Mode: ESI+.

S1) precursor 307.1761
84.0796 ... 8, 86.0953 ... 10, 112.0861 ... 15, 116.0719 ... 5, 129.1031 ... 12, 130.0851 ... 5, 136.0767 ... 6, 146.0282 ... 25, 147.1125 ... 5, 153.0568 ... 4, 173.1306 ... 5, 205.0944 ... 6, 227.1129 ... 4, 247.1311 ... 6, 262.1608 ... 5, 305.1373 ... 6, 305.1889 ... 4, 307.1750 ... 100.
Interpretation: Small ions: 147.1125 C6H15N2O2+, 129.1031 C6H13N2O+, 112.0861 C5H10N3+. No confident formula. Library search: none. tR 2.1 min.

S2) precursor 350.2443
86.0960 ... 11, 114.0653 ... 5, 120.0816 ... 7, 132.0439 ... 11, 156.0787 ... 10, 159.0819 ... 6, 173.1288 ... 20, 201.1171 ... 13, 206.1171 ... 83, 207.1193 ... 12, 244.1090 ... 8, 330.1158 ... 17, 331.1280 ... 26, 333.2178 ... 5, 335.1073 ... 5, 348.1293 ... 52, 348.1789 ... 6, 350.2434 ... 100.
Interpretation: Small ions: 120.0816 C8H10N+, 114.0653 C4H8N3O+, 86.0960 C5H12N+. No confident formula. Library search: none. tR 2.1 min.

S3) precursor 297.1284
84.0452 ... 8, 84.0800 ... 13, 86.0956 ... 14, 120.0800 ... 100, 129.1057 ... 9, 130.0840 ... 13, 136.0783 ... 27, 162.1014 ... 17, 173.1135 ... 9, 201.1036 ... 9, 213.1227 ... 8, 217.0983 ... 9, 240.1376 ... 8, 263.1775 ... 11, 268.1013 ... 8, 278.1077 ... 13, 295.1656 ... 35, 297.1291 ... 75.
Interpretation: Small ions: 86.0956 C5H12N+, 84.0800 C5H10N+, 84.0452 C4H6NO+. No confident formula. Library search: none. tR 2.2 min.

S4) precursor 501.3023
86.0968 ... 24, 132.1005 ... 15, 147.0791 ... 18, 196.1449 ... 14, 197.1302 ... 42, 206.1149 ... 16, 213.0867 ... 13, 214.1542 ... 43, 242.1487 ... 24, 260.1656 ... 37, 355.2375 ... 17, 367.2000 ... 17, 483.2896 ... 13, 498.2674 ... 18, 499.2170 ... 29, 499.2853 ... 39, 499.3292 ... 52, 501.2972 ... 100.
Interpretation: Small ions: 86.0968 C5H12N+. No confident formula. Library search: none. tR 2.2 min.

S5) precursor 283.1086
86.0952 ... 13, 114.0700 ... 8, 117.0691 ... 8 C9H9+ loss of C7H6N2O3, 118.0655 ... 16 C8H8N+ loss of C8H7NO3, 136.0782 ... 7, 144.0806 ... 13 C10H10N+ loss of C6H5NO3, 146.0590 ... 30, 147.0633 ... 9, 163.1218 ... 8, 188.0715 ... 100 C11H10NO2+ loss of C5H5NO, 189.0788 ... 8, 226.1185 ... 7, 236.1296 ... 12, 247.1443 ... 7, 264.1702 ... 7, 267.1144 ... 10, 281.1505 ... 12, 283.1095 ... 62 C16H15N2O3+ (precursor).
Interpretation: Ion C16H15N2O3+, likely [M+H]+ of C16H14N2O3; structure open. tR 2.2 min.

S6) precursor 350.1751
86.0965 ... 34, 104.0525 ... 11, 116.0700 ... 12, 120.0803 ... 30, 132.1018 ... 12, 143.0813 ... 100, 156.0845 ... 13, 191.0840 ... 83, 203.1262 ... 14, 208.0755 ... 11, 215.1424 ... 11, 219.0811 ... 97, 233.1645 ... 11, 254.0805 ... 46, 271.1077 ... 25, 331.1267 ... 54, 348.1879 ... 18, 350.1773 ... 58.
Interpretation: Small ions: 143.0813 C6H11N2O2+, 120.0803 C8H10N+, 116.0700 C5H10NO2+, 86.0965 C5H12N+. No confident formula. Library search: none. tR 2.3 min.

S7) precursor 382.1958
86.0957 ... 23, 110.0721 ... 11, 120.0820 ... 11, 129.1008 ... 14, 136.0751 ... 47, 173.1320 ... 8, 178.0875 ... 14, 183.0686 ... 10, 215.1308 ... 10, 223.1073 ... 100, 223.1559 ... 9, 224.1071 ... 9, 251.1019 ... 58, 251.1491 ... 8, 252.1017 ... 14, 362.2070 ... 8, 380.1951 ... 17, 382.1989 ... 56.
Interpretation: Small ions: 173.1320 C13H17+, 86.0957 C5H12N+. No confident formula. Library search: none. tR 2.3 min.

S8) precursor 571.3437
86.0975 ... 8, 110.0685 ... 7, 143.1201 ... 7, 171.1118 ... 15 C8H15N2O2+, 173.0921 ... 7 C7H13N2O3+, 182.0802 ... 9, 200.1343 ... 9, 213.1245 ... 8 C10H17N2O3+, 229.1564 ... 43 C14H19N3+•, 242.1481 ... 16 C9H18N6O2+•, 279.1635 ... 8, 330.2036 ... 6, 343.1978 ... 28 C15H27N4O5+, 344.1998 ... 7, 407.2709 ... 6, 569.3017 ... 8, 569.3325 ... 8, 571.3429 ... 100 C26H47N6O8+ (precursor).
Interpretation: Ion C26H47N6O8+, likely [M+H]+ of C26H46N6O8; structure open. This scan alone may not settle the call. tR 2.6 min.
Possible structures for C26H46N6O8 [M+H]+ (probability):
- CCC(C)C(NC(=O)C1CCCN1C(=O)C(NC(=O)C(C)NC(=O)C(NC(=O)C(C)N)C(C)C)C(C)O)C(=O)O (in silico): 12%
- other: 88%

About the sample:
Organism: Mus musculus
MS platform: maXis
Preparation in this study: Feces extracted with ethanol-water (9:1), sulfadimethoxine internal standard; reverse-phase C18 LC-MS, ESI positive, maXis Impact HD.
Run details: treatment: normal chow diet; material: feces; method: reverse phase C18, ESI positive, maXis Impact HD; extract: ethanol-water (9:1); antibiotics: none; time: 2-3 months; strain: FVB
Dataset: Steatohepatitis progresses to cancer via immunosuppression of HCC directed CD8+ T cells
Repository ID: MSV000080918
